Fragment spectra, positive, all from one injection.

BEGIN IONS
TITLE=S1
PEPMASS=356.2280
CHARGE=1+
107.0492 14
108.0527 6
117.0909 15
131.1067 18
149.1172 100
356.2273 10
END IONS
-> Ranked ion formulas (unconfirmed): C15H34NO8+ 0.58. The first would be C15H30O8 as [M+NH4]+. Assuming C15H34NO8+: fragments: 149.1172 C7H17O3+, 131.1067 C7H15O2+, 117.0909 C6H13O2+, 107.0492 C7H7O+. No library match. Elutes at 88 s.

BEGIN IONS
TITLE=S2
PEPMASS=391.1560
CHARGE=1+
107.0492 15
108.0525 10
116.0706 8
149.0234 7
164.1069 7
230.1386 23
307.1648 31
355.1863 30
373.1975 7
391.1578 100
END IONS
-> Small ions: 164.1069 C10H14NO+, 116.0706 C5H10NO2+, 107.0492 C7H7O+. Formula: undetermined. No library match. Elutes at 88 s.

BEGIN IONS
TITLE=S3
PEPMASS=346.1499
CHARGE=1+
85.0285 100 C4H5O2+
97.0284 29 C5H5O2+
107.0492 83 C7H7O+
127.0390 36 C6H7O3+
145.0494 46 C6H9O4+
149.0600 37 C9H9O2+
167.0708 13 C9H11O3+
180.0871 8 C6H14NO5+
215.0709 7 C13H11O3+
233.0815 8 C13H13O4+
END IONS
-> Tentatively O=C(O)CCc1ccc(OC2OC(CO)C(O)C(O)C2O)cc1 or a related isomer (C15H20O8, [M+NH4]+). Class: Organooxygen compounds. Elutes at 88 s.
Structure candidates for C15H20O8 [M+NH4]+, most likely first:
- 0.59 O=C(O)CCc1ccc(OC2OC(CO)C(O)C(O)C2O)cc1
- 0.11 COC(=O)Cc1ccc(OC2OC(CO)C(O)C(O)C2O)cc1
- 0.04 Dihydromelilotoside, O=C(O)CCc1ccccc1OC1OC(CO)C(O)C(O)C1O
- 0.26 other

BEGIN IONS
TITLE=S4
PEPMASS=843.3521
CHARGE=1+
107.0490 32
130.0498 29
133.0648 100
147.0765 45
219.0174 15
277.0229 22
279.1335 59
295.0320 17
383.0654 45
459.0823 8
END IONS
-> Small ions: 147.0765 C5H11N2O3+, 130.0498 C5H8NO3+, 107.0490 C7H7O+. Formula: undetermined. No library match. Elutes at 89 s.

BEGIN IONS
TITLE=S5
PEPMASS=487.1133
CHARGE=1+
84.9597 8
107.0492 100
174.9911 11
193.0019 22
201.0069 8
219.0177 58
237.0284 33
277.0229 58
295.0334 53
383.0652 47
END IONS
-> Small ions: 107.0492 C7H7O+. Ranked ion formulas (unconfirmed): C18H23N4O10S+ 0.41. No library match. Elutes at 89 s.

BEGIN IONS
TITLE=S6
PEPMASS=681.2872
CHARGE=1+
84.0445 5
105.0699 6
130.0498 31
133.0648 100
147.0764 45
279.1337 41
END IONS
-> Small ions: 147.0764 C5H11N2O3+, 130.0498 C5H8NO3+, 105.0699 C8H9+. Ranked ion formulas (unconfirmed): C32H45N2O14+ 0.46. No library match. Elutes at 89 s.

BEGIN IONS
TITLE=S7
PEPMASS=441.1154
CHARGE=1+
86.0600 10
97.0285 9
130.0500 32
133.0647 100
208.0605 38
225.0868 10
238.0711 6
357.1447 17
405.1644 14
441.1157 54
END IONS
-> Ranked ion formulas (unconfirmed): C19H25N2O6S2+ 0.57; C18H21N2O11+ 0.20. The first would be C19H24N2O6S2 as [M+H]+. Assuming C19H25N2O6S2+: fragment formulas: 357.1447 C19H21N2O5+, 225.0868 C10H13N2O4+, 208.0605 C10H10NO4+, 133.0647 C9H9O+, 130.0500 C5H8NO3+, 97.0285 C5H5O2+, 86.0600 C4H8NO+. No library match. Elutes at 92 s.

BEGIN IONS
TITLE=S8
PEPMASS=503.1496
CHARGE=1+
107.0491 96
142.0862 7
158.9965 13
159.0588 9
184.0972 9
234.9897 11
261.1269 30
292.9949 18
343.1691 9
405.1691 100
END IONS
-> Small ions: 142.0862 C7H12NO2+, 107.0491 C7H7O+. Formula: undetermined. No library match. Elutes at 93 s.

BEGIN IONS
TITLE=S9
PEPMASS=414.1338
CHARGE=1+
76.0218 39 C2H6NS+
107.0491 70 C7H7O+
116.0165 7 C4H6NOS+
130.0498 7 C5H8NO3+
144.0114 11 C5H6NO2S+
162.0220 56 C5H8NO3S+
179.0485 100
182.0632 6 C9H12NOS+
233.0591 20
308.0907 19 C10H18N3O6S+
END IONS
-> Tentatively S-(4-Hydroxybenzyl)glutathione, NC(CCC(=O)NC(CSCc1ccc(O)cc1)C(=O)NCC(=O)O)C(=O)O or a related isomer (C17H23N3O7S, [M+H]+). Class: Carboxylic acids and derivatives. Elutes at 99 s.
Structure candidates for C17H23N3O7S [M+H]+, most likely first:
- 0.17 S-(4-Hydroxybenzyl)glutathione, NC(CCC(=O)NC(CSCc1ccc(O)cc1)C(=O)NCC(=O)O)C(=O)O
- 0.03 NC(CCC(=O)NC(CSCc1ccccc1O)C(=O)NCC(=O)O)C(=O)O
- 0.80 other

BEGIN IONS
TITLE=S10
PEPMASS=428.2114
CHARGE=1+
81.0700 59 C6H9+
85.0285 17 C4H5O2+
97.0284 14 C5H5O2+
99.0804 100 C6H11O+
115.0389 10 C5H7O3+
127.0389 13 C6H7O3+
133.0495 14 C5H9O4+
145.0494 13 C6H9O4+
259.0805 6
295.1018 9 C11H19O9+
END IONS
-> Likely formula C17H30O11 ([M+NH4]+, ion C17H34NO11+). A better scan would help confirm this. Elutes at 100 s.

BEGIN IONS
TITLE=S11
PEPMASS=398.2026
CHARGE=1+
85.0285 100 C4H5O2+
97.0284 74 C5H5O2+
109.0283 11 C6H5O2+
115.0390 45 C5H7O3+
127.0389 57 C6H7O3+
133.0495 46 C5H9O4+
145.0495 83 C6H9O4+
163.0601 18 C6H11O5+
241.0707 13
259.0811 13
END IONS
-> Tentatively C=C(C)CCOC1OC(COC2OCC(O)C(O)C2O)C(O)C(O)C1O or a related isomer (C16H28O10, [M+NH4]+). Class: Fatty Acyls. Elutes at 101 s.
Structure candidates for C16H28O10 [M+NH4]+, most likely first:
- 0.08 C=C(C)CCOC1OC(COC2OCC(O)C(O)C2O)C(O)C(O)C1O
- 0.05 C=C(C)CCOC1OC(COC2OC(CO)C(O)C2O)C(O)C(O)C1O
- 0.05 CCC=CCOC1OC(COC2OCC(O)C(O)C2O)C(O)C(O)C1O
- 0.82 other

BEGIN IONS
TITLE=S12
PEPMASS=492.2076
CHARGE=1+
85.0285 8 C4H5O2+
87.0442 9 C4H7O2+
97.0285 12 C5H5O2+
103.0543 11 C8H7+
115.0390 21 C5H7O3+
131.0491 100 C9H7O+
133.0495 15 C5H9O4+
150.0759 5 C5H12NO4+
163.0754 42 C10H11O2+
END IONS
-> Tentatively COc1cc(C=CCO)ccc1OC1OC(COC2OCC(O)(CO)C2O)C(O)C(O)C1O or a related isomer (C21H30O12, [M+NH4]+). Elutes at 101 s.
Structure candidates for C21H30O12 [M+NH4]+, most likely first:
- 0.06 COc1cc(C=CCO)ccc1OC1OC(CO)C(O)C(OC2OCC(O)(CO)C2O)C1O
- 0.04 COc1cc(C=CCOC2OC(COC3OCC(O)(CO)C3O)C(O)C(O)C2O)ccc1O
- 0.04 COc1cc(C=CCO)ccc1OC1OC(COC2OCC(O)(CO)C2O)C(O)C(O)C1O
- 0.86 other

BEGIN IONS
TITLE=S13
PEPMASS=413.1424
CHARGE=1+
120.0655 15 C4H10NO3+ from *NC(C(=O)O)C(C)O
136.0617 100 C5H6N5+ protonated adenine
162.0411 79 C6H4N5O+
281.0990 76 C10H13N6O4+ from *n1cnc2c(NC(=O)NC(C(=O)O)C(C)O)ncnc21
END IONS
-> [M+H]+ of C15H20N6O8, probably N6-Threonylcarbamoyladenosine, CC(O)C(NC(=O)Nc1ncnc2c1ncn2C1OC(CO)C(O)C1O)C(=O)O. Class: Purine nucleosides. Elutes at 102 s.
Structure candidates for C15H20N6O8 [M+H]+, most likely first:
- 0.76 N6-Threonylcarbamoyladenosine, CC(O)C(NC(=O)Nc1ncnc2c1ncn2C1OC(CO)C(O)C1O)C(=O)O
- 0.24 other

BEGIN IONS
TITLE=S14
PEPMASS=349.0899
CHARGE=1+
116.0709 3
127.0389 4 C6H7O3+
185.0420 66 C6H10NaO5+
187.0363 18 C9H8NaO3+
349.0899 100 C15H18NaO8+ precursor
END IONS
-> Likely formula C15H18O8 ([M+Na]+, ion C15H18NaO8+). Elutes at 104 s.
Structure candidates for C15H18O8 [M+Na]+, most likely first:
- 0.16 O=C(O)C=Cc1ccc(OC2OC(CO)C(O)C(O)C2O)cc1
- 0.08 O=C(O)C=Cc1ccccc1OC1OC(CO)C(O)C(O)C1O
- 0.03 O=C(C=C(O)c1ccccc1)OC1OC(CO)C(O)C(O)C1O
- 0.73 other

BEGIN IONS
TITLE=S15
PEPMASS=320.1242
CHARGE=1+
120.0810 12 C8H10N+
130.0651 23 C9H8N+
132.0808 13 C9H10N+
143.0452 15 C5H7N2O3+
146.0598 18 C9H8NO+
188.0707 100 C11H10NO2+
205.0971 26 C11H13N2O2+
274.1185 19 C14H16N3O3+
285.0865 12 C15H13N2O4+
320.1237 11 C15H18N3O5+ precursor
END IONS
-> Tentatively aspartyltryptophan, NC(CC(=O)O)C(=O)NC(Cc1c[nH]c2ccccc12)C(=O)O or a related isomer (C15H17N3O5, [M+H]+). Elutes at 108 s.
Structure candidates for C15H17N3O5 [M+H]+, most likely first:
- 0.56 aspartyltryptophan, NC(CC(=O)O)C(=O)NC(Cc1c[nH]c2ccccc12)C(=O)O
- 0.04 NC(CC(=O)NC(Cc1c[nH]c2ccccc12)C(=O)O)C(=O)O
- 0.40 other

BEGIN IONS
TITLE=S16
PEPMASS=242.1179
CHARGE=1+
87.0441 47 C4H7O2+
156.0809 100 C11H10N+
242.1176 99 C15H16NO2+ precursor
END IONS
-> Likely formula C15H16NO2 ([M]+, ion C15H16NO2+). Class: Pyridines and derivatives. Elutes at 108 s.
Structure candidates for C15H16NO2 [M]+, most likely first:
- 0.22 O=C(O)CCC[n+]1ccc(-c2ccccc2)cc1 (in silico)
- 0.78 other

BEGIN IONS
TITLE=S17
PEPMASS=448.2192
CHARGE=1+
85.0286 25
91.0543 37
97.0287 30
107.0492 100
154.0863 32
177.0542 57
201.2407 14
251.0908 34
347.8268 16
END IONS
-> Small ions: 154.0863 C8H12NO2+, 107.0492 C7H7O+, 97.0287 C5H5O2+, 91.0543 C7H7+, 85.0286 C4H5O2+. Commonly read as 91.0543 (benzyl or tropylium), though other structures fit. Formula: undetermined. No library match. Elutes at 110 s.

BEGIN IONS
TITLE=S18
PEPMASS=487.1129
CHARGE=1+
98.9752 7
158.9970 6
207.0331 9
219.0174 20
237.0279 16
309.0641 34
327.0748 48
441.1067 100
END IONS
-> Reads as metal adduct ion. Elutes at 110 s.

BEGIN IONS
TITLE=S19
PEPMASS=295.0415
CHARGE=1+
88.0216 100 C3H6NS+
88.0393 14 C3H6NO2+
122.0092 79
128.0341 9 C5H6NO3+
156.0291 18 C6H6NO4+
174.0397 40
END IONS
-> Best ion formula, uncertain: C9H15N2O5S2+. Another ion of the same compound would help confirm this. Elutes at 111 s.

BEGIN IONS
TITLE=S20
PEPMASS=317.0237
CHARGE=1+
119.9938 4 C3H6NS2+
152.0318 49 C5H7NNaO3+
163.0360 22
196.0217 100
317.0237 14 C9H14N2NaO5S2+ precursor
END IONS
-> Best ion formula, uncertain: C9H14N2NaO5S2+. Elutes at 112 s.

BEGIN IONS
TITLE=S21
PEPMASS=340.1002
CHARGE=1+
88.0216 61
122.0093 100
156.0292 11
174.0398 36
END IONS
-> Small ions: 174.0398 C6H8NO5+, 156.0292 C6H6NO4+. Ranked ion formulas (unconfirmed): C11H22N3O5S2+ 0.37. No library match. Elutes at 114 s.

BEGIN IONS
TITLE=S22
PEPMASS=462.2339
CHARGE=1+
107.0491 100 C7H7O+
133.0650 19 C9H9O+
END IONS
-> Best ion formula, uncertain: C21H36NO10+. A better scan would help confirm this. Elutes at 115 s.

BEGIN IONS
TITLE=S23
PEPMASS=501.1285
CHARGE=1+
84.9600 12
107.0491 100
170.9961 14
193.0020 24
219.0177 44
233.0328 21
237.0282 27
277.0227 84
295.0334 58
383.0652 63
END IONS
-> Reads as metal adduct ion. Elutes at 116 s.

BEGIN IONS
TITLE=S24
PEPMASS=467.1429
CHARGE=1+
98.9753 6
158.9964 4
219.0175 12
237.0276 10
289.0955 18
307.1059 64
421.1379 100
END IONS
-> Reads as metal adduct ion. Elutes at 119 s.

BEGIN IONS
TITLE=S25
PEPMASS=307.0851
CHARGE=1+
93.0335 5 C6H5O+
120.0445 7 C7H6NO+ from *c1ccc(NC=O)cc1
123.0789 6 C6H9N3+•
124.0869 27 C6H10N3+ from *Nc1nc(C)cc(C)n1
136.0393 8 C7H6NO2+
148.0504 5 C7H6N3O+
184.0063 22 C7H6NO3S+ from *S(=O)(=O)c1ccc(NC=O)cc1
204.0438 35 C6H10N3O3S+
241.1084 15 C13H13N4O+
307.0855 100 C13H15N4O3S+ precursor
END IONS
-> [M+H]+ of C13H14N4O3S, probably Cc1cc(C)nc(NS(=O)(=O)c2ccc(NC=O)cc2)n1. Class: Benzene and substituted derivatives. Elutes at 120 s.
Structure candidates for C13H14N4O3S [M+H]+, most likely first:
- 0.73 Cc1cc(C)nc(NS(=O)(=O)c2ccc(NC=O)cc2)n1
- 0.27 other

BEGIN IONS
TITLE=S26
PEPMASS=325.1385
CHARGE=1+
81.0337 12 C5H5O+
99.0440 6 C5H7O2+
107.0492 8 C7H7O+
175.0862 6 C10H11N2O+
187.0978 19
191.0814 100 C10H11N2O2+
307.1281 38 C15H19N2O5+
325.1386 23 C15H21N2O6+ precursor
END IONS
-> Tentatively Quinoxalinedione + 2Methyl +, Cc1cc2[nH]c(=O)c(=O)n(CC(O)C(O)C(O)CO)c2cc1C or a related isomer (C15H20N2O6, [M+H]+). A better scan would help confirm this. Elutes at 122 s.
Structure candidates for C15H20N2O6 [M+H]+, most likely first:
- 0.45 Quinoxalinedione + 2Methyl +, Cc1cc2[nH]c(=O)c(=O)n(CC(O)C(O)C(O)CO)c2cc1C
- 0.55 other

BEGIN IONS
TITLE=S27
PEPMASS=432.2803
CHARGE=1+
87.0441 6 C4H7O2+
89.0597 100 C4H9O2+ from *CCOCCO
133.0859 73 C6H13O3+ from *CCOCCOCCO
177.1121 21 C8H17O4+ from *CCOCCOCCOCCO
415.2538 19 C18H39O10+
END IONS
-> [M+NH4]+ of C18H38O10, probably Nonaethylene glycol, OCCOCCOCCOCCOCCOCCOCCOCCOCCO. Class: Organooxygen compounds. Elutes at 125 s.
Structure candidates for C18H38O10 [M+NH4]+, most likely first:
- 0.88 Nonaethylene glycol, OCCOCCOCCOCCOCCOCCOCCOCCOCCO
- 0.12 other

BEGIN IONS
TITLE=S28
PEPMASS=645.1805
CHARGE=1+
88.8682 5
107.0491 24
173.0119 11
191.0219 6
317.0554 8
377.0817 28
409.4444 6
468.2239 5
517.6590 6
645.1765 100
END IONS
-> Best ion formula, uncertain: C29H34NaO15+. A better scan would help confirm this. Elutes at 127 s.

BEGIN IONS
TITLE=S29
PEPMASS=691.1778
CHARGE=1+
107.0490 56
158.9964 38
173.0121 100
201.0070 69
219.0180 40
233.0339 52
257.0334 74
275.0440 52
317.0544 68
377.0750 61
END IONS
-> Small ions: 107.0490 C7H7O+. Ranked ion formulas (unconfirmed): C25H41O18P2+ 0.12. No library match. Elutes at 127 s.

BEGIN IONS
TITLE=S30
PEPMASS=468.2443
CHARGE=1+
114.0914 8
139.1117 5 C9H15O+
156.1383 67 C9H18NO+
157.1225 6 C9H17O2+
174.1488 100 C9H20NO2+
336.2018 28 C15H30NO7+
END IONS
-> Best ion formula, uncertain: C20H38NO11+. A better scan would help confirm this. Elutes at 128 s.

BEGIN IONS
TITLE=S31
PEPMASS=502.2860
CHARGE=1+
89.0597 13 C4H9O2+
107.0704 16 C4H11O3+
163.1329 100 C8H19O3+
502.2864 41 C21H44NO12+ precursor
END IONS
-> Best ion formula, uncertain: C21H44NO12+. Elutes at 131 s.

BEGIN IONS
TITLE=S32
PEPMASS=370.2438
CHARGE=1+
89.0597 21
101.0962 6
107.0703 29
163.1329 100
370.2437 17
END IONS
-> Ranked ion formulas (unconfirmed): C16H36NO8+ 0.87. The first would be C16H32O8 as [M+NH4]+. Assuming C16H36NO8+: fragment formulas: 163.1329 C8H19O3+, 107.0703 C4H11O3+, 101.0962 C6H13O+, 89.0597 C4H9O2+. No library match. Elutes at 132 s.

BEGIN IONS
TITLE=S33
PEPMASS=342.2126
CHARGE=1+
85.0285 8 C4H5O2+
89.0597 36 C4H9O2+
101.0961 14 C6H13O+
107.0703 43 C4H11O3+
163.1329 100 C8H19O3+
END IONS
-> [M+NH4]+ of C14H28O8; probably CCCCOCCOCCOC1OC(CO)C(O)C(O)C1O or a near isomer. Elutes at 132 s.
Structure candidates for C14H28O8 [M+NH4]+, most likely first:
- 0.74 CCCCOCCOCCOC1OC(CO)C(O)C(O)C1O
- 0.26 other

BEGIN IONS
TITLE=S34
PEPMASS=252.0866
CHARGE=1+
118.0650 6 C8H8N+
120.0807 98 C8H10N+ phenylalanine immonium
146.0600 17 C9H8NO+
188.0705 38 C11H10NO2+
206.0812 100 C11H12NO3+
END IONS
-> [M+H]+ of C12H13NO5, probably n-carboxyacetyl-d-phenylalanine, O=C(O)CC(=O)NC(Cc1ccccc1)C(=O)O. Class: Carboxylic acids and derivatives. Elutes at 133 s.
Structure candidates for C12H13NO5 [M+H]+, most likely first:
- 0.75 n-carboxyacetyl-d-phenylalanine, O=C(O)CC(=O)NC(Cc1ccccc1)C(=O)O
- 0.25 other

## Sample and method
Source: Cucumis melo and Bacillus subtilis
MS platform: Q Exactive
Preparation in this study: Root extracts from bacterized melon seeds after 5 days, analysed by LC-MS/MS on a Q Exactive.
Time: 5 days
Material: seed root
Strain: FZB42
Setting: root position: inicio
Study: Bacterized roots 3
